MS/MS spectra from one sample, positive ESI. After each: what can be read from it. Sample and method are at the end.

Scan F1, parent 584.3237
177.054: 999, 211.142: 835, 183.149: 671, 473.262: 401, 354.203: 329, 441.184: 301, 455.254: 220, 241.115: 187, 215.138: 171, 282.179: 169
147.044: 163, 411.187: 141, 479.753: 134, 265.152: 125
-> Formula: undetermined. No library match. Observed at 3.8 min.

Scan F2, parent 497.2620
322.211: 999 (C19H30O4+•), 177.055: 936, 234.112: 627 (C13H16NO3+), 255.147: 511 (C16H19N2O+), 442.277: 388, 272.106: 379 (C19H14NO+), 161.078: 378, 272.173: 316, 113.071: 307, 136.076: 296
143.118: 279 (C7H15N2O+), 251.140: 279, 305.184: 263 (C17H25N2O3+), 86.096: 243 (C5H12N+)
-> Likely formula C28H36N2O6 ([M+H]+, ion C28H37N2O6+). This scan alone may not settle the call. Observed at 3.8 min.
Structure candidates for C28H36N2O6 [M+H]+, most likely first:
- COc1cc(C=CC(=O)NCCCCCCCCNC(=O)C=Cc2ccc(O)c(OC)c2)ccc1O (0.17)
- not listed (0.83)

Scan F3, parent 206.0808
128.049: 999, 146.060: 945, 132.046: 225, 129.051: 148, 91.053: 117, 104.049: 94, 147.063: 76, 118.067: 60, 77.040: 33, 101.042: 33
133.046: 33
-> The ion is C11H12NO3+. Possibly formed in the source. Observed at 3.8 min.

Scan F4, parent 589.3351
186.122: 999 (C8H16N3O2+), 217.137: 863 (C10H21N2OS+), 359.173: 633 (C15H27N4O4S+), 177.053: 607 (C10H9O3+), 245.131: 499, 246.089: 399 (C9H16N3O3S+), 214.116: 350 (C7H14N6O2+•), 169.131: 244, 120.079: 234 (C8H10N+), 129.103: 199
215.135: 171, 360.169: 155 (C14H26N5O4S+), 201.127: 149 (C14H17O+), 246.123: 147 (C13H16N3O2+)
-> Best ion formula, uncertain: C26H49N6O7S+. Observed at 3.8 min.

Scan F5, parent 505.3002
229.155: 999 (C14H19N3+•), 136.075: 751 (C8H10NO+), 255.063: 570 (C15H11O4+), 120.079: 258 (C8H10N+), 230.153: 218 (C15H20NO+), 256.071: 198 (C13H10N3O3+), 86.096: 168 (C5H12N+), 249.160: 150 (C14H21N2O2+), 110.071: 108 (C5H8N3+), 197.125: 83
255.148: 75 (C16H19N2O+), 147.042: 74, 323.083: 71, 233.125: 66
-> Tentatively CCC(C)C(NC(=O)C1CCCN1C(=O)C(NC(=O)C(N)Cc1ccc(O)cc1)C(C)CC)C(=O)O or a related isomer (C26H40N4O6, [M+H]+). This scan alone may not settle the call. Observed at 3.8 min.
Structure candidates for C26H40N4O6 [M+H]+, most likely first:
- CCC(C)C(NC(=O)C1CCCN1C(=O)C(NC(=O)C(N)Cc1ccc(O)cc1)C(C)CC)C(=O)O (0.34)
- CCC(C)C(NC(=O)C1CCCN1C(=O)C(CC(C)C)NC(=O)C(N)Cc1ccc(O)cc1)C(=O)O (in silico) (0.03)
- not listed (0.63)

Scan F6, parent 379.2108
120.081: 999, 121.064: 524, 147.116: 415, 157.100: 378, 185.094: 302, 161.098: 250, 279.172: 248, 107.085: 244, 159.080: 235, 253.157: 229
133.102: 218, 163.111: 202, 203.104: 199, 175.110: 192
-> Low-mass fragments fit 157.100 C12H13+, 147.116 C11H15+, 120.081 C8H10N+, 107.085 C8H11+. Often a marker: 120.081 (phenylalanine immonium); isomers are possible. Formula: undetermined. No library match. Observed at 3.9 min.

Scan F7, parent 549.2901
146.081: 999 (C6H12NO3+), 259.164: 641 (C12H23N2O4+), 263.140: 331 (C17H17N3+•), 287.160: 318 (C13H23N2O5+), 116.070: 257 (C5H10NO2+), 120.081: 243 (C8H10N+), 100.076: 134 (C5H10NO+), 260.171: 65, 147.083: 60, 264.146: 56
233.163: 56 (C14H21N2O+), 86.096: 53 (C5H12N+), 173.091: 46 (C7H13N2O3+), 261.160: 39
-> Best ion formula, uncertain: C27H41N4O8+. Observed at 3.7 min.

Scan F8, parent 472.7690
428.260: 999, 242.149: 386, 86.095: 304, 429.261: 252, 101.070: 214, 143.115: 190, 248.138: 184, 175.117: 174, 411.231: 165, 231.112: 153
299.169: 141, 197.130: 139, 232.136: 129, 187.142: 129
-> Low-mass fragments fit 101.070 C4H9N2O+, 86.095 C5H12N+. Often a marker: 86.095 (leucine or isoleucine immonium); isomers are possible. Formula: undetermined. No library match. Observed at 3.8 min.

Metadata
Source: Mus musculus
Instrument: maXis
Method: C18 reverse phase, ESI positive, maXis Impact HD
Extract: methanol-water (7:3)
Health: healthy
Material: colon
Background: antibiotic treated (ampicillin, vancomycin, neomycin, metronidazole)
Treatment: gavage of Tyrosocholic acid
Study: Antibiotic Mice All Tissue
MassIVE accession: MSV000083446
